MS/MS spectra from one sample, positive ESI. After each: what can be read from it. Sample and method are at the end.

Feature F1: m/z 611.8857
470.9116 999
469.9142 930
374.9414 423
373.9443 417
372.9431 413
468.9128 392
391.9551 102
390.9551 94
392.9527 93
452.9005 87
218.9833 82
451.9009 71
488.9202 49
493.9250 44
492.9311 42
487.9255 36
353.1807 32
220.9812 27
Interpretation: Likely inorganic or metal-containing ion. tR 40 s.

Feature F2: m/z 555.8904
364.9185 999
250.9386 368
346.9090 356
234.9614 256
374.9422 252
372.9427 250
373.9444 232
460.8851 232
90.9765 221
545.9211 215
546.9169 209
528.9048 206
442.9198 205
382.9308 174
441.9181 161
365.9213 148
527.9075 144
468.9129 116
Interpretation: Likely inorganic or metal-containing ion. tR 41 s.

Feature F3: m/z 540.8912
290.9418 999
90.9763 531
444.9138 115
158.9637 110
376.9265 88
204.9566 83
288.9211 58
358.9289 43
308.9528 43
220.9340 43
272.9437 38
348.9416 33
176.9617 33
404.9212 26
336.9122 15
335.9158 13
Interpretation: Likely inorganic or metal-containing ion. tR 42 s.

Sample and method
Species: Ostreopsis
Acquired on: LTQ Orbitrap Elite
Sample metadata: method: HCD 25 fragmentation; extract: PPL solid phase extraction at pH 8; material: culture supernatant
Data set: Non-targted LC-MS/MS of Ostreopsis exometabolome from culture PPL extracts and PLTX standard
